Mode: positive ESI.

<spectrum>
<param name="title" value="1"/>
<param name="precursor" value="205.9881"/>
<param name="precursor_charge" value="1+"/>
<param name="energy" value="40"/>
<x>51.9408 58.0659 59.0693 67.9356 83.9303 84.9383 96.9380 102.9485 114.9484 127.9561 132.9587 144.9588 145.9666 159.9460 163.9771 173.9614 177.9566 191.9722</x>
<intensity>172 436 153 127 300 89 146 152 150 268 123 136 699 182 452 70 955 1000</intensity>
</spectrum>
Likely inorganic or metal-containing ion. RT 0.6 min.

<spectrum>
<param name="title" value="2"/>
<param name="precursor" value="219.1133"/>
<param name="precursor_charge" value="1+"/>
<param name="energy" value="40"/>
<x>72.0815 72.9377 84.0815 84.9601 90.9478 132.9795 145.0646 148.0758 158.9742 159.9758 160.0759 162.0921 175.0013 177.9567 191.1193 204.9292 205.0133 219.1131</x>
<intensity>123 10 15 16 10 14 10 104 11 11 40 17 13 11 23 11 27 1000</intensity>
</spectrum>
[M+H]+ of C12H14N2O2; probably N-Formylcytisine, O=CN1CC2CC(C1)c1cccc(=O)n1C2 or a near isomer. RT 0.6 min.
Structure candidates for C12H14N2O2 [M+H]+, most likely first: N-Formylcytisine, O=CN1CC2CC(C1)c1cccc(=O)n1C2 (0.49); other (0.51)
Peak formulas, by exact mass: 219.1131 C12H15N2O2+ (precursor); 191.1193 C11H15N2O+ (loss of CO); 162.0921 C10H12NO+ (loss of C2H3NO); 160.0759 C10H10NO+ (loss of C2H5NO); 148.0758 C9H10NO+ (loss of C3H5NO); 145.0646 C10H9O+ (loss of C2H6N2O); 84.0815 C5H10N+ (loss of C7H5NO2); 72.0815 C4H10N+ (loss of C8H5NO2)

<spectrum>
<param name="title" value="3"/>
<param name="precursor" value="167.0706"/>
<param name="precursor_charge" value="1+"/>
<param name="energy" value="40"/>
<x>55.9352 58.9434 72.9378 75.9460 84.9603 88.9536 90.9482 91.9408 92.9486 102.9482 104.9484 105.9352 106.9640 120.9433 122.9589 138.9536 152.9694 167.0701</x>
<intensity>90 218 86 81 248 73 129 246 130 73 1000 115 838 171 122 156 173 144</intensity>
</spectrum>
Likely inorganic or metal-containing ion. This scan alone may not settle the call. The spectrum may be mixed. RT 0.6 min.

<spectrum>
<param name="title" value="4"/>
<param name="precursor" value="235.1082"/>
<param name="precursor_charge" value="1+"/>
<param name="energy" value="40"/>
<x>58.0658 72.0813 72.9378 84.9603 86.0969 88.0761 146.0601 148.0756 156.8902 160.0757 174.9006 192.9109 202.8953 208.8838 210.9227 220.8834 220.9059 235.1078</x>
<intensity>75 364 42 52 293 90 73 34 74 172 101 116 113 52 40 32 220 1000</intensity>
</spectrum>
Ion formula C12H15N2O3+; adduct and structure open. This scan alone may not settle the call. The spectrum may be mixed. RT 0.6 min.

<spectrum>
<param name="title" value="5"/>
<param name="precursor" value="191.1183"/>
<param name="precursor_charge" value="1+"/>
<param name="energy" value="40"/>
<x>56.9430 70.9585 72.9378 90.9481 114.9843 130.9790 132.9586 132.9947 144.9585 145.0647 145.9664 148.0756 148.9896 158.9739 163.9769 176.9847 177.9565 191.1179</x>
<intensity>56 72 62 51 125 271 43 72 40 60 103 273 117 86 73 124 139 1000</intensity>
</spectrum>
Likely inorganic or metal-containing ion. May be an in-source fragment. The spectrum may be mixed. RT 0.6 min.

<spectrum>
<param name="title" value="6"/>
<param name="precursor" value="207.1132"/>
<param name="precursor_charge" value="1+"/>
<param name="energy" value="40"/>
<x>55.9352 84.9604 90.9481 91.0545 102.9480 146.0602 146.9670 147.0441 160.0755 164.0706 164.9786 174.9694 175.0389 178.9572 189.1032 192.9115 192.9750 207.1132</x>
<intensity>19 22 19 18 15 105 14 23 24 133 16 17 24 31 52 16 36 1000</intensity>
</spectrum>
Probably not a sample metabolite as such: calcium adduct ion, CaC5H19N4O2+. RT 0.6 min.

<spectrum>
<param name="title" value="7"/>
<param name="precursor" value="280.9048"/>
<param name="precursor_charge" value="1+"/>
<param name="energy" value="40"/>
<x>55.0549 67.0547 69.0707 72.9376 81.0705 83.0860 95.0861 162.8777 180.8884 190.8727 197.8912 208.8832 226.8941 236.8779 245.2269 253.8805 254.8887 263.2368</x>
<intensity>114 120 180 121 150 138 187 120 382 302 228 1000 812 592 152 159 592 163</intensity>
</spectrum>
Likely inorganic or metal-containing ion. The spectrum may be mixed. RT 0.6 min.

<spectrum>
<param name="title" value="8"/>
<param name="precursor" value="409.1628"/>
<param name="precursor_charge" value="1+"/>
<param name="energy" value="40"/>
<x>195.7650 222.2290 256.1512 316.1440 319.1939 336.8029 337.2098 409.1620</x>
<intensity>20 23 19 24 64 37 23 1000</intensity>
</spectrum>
Best ion formula, uncertain: C22H26NaO6+. Another ion of the same compound would help confirm this. RT 0.6 min.

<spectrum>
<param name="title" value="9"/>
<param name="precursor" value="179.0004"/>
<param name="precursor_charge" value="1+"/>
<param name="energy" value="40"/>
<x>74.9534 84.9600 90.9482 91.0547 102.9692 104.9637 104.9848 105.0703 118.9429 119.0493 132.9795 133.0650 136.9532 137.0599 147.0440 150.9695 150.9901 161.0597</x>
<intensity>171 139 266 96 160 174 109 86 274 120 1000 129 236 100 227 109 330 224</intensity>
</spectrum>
Likely inorganic or metal-containing ion. The spectrum may be mixed. RT 0.6 min.

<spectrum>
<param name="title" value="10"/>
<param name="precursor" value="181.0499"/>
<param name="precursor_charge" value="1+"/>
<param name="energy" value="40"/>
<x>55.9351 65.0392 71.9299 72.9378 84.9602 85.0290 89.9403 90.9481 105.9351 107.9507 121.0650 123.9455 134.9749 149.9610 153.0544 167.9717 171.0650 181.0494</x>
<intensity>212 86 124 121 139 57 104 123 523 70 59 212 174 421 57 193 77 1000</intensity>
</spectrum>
Ion formula C9H9O4+; adduct and structure open. This scan alone may not settle the call. Much of the strong signal is not assigned to this ion. RT 0.6 min.

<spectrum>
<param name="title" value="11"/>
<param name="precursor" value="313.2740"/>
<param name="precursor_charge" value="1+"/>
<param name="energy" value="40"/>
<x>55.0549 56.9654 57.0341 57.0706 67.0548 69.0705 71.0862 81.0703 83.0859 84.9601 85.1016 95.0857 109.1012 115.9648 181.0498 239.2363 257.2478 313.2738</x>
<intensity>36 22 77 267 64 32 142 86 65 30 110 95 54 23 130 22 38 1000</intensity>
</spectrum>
Probably MG 16:0, C19H38O4, as [M+H-H2O]+. RT 0.6 min.
Peak formulas, by exact mass: 313.2738 C19H37O3+ (precursor); 257.2478 C16H33O2+ (loss of C3H4O); 109.1012 C8H13+; 95.0857 C7H11+; 85.1016 C6H13+; 83.0859 C6H11+; 81.0703 C6H9+; 71.0862 C5H11+; 69.0705 C5H9+; 67.0548 C5H7+; 57.0706 C4H9+; 57.0341 C3H5O+; 55.0549 C4H7+

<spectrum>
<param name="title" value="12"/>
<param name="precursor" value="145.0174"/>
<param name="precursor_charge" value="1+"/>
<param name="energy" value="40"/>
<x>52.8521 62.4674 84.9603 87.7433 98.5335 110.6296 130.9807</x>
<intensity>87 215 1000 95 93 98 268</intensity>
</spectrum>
Likely inorganic or metal-containing ion. This scan alone may not settle the call. The spectrum may be mixed. RT 0.6 min.

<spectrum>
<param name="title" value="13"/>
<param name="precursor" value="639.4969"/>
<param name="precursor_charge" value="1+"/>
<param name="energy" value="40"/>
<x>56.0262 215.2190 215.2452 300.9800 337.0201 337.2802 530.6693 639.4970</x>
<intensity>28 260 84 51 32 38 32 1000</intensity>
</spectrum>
Best ion formula, uncertain: C39H68NaO5+. Another ion of the same compound would help confirm this. RT 0.6 min.

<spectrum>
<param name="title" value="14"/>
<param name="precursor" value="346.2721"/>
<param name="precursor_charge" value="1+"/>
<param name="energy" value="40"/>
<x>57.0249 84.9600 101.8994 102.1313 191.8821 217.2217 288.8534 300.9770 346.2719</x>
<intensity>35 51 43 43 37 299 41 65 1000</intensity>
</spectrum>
Best ion formula, uncertain: C20H37NNaO2+. Another ion of the same compound would help confirm this. RT 0.6 min.

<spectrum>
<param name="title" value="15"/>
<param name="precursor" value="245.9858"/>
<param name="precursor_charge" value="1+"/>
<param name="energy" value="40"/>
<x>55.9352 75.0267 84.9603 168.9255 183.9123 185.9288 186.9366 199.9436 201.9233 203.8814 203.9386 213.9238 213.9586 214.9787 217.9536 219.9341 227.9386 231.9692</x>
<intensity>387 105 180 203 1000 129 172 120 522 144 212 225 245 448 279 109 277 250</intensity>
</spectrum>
Likely inorganic or metal-containing ion. RT 0.6 min.

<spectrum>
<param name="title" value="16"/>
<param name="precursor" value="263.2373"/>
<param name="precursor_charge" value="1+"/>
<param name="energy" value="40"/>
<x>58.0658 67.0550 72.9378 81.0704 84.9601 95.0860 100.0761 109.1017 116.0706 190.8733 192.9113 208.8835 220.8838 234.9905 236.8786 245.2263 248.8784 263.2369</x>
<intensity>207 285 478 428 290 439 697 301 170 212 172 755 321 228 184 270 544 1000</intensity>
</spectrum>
Ion formula C18H31O+; adduct and structure open. This scan alone may not settle the call. The spectrum may be mixed. RT 0.6 min.

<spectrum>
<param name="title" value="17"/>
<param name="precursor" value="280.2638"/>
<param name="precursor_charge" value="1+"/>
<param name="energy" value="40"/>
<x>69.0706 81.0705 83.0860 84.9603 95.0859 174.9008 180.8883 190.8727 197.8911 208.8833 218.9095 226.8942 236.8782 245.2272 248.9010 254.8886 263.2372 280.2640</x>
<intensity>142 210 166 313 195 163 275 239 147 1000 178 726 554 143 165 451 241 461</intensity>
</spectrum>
Ion formula C18H34NO+; adduct and structure open. This scan alone may not settle the call. Much of the strong signal is not assigned to this ion. The spectrum may be mixed. RT 0.6 min.

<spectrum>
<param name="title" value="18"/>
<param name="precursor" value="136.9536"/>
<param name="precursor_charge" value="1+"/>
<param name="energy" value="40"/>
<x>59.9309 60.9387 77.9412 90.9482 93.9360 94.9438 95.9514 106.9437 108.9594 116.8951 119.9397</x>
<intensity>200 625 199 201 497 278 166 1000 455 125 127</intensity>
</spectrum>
Likely inorganic or metal-containing ion. The spectrum may be mixed. RT 0.6 min.

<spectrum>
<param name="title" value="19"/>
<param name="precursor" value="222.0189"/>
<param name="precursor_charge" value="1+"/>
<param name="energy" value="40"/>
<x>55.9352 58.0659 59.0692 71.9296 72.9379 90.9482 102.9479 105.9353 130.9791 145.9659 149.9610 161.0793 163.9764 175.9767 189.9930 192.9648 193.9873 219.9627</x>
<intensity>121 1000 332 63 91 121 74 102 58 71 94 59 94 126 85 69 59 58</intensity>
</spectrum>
Likely inorganic or metal-containing ion. The spectrum may be mixed. RT 0.6 min.

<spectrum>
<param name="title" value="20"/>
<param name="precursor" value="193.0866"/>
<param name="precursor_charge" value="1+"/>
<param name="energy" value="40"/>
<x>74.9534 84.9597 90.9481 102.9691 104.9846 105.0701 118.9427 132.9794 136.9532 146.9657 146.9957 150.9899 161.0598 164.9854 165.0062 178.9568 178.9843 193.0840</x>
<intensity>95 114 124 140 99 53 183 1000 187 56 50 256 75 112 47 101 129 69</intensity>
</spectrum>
Probably not a sample metabolite as such: calcium adduct ion, CaC6H16N3Na+. The spectrum may be mixed. RT 0.6 min.

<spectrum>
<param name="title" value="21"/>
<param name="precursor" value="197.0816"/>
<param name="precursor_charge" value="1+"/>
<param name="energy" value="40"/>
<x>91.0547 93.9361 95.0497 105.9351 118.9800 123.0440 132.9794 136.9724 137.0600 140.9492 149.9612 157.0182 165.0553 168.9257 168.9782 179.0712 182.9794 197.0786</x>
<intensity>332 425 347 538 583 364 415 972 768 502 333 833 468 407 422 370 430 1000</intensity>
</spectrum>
Losses from the precursor: H2O to 179.0712, CH4O to 165.0553, C2H4O2 to 137.0600. Low-mass fragments fit 95.0497 C6H7O+, 91.0547 C7H7+. The spectrum may be mixed. RT 0.6 min.

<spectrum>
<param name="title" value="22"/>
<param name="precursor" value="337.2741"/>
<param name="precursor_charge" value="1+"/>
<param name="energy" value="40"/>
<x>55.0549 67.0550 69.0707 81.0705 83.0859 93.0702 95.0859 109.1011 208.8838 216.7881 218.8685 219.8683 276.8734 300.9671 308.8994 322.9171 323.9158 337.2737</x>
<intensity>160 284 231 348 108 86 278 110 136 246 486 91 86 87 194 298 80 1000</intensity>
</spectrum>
Best ion formula, uncertain: C21H37O3+. RT 0.6 min.

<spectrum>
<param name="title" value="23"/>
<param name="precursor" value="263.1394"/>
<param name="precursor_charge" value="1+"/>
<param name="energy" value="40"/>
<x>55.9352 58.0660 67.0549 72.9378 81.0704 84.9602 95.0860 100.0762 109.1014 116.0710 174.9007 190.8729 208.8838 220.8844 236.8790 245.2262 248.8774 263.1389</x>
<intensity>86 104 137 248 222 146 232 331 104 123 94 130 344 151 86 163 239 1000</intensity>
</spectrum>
Best ion formula, uncertain: C14H19N2O3+. The call may need more than this one scan. The spectrum may be mixed. RT 0.6 min.

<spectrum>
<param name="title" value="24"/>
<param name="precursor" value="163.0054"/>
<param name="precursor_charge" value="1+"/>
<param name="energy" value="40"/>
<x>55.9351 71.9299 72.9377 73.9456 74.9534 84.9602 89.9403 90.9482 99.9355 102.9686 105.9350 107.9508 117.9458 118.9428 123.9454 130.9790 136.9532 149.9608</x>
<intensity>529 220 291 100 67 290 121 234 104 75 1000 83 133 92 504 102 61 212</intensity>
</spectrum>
Likely inorganic or metal-containing ion. The spectrum may be mixed. RT 0.6 min.

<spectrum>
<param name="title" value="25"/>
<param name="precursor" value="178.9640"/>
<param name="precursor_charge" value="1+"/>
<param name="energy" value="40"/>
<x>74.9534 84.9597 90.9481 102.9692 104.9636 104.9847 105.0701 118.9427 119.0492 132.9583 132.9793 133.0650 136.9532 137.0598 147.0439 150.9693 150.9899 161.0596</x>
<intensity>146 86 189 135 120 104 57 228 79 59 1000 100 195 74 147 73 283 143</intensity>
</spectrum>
Likely inorganic or metal-containing ion. The spectrum may be mixed. RT 0.6 min.

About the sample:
Source: Triticum aestivum
Instrument: Thermo Q Exactive HF-X Orbitrap
Extract: 80% methanol
Strain: Zhengmai 7698
Method: positive polarity, C18
Material: grain
Run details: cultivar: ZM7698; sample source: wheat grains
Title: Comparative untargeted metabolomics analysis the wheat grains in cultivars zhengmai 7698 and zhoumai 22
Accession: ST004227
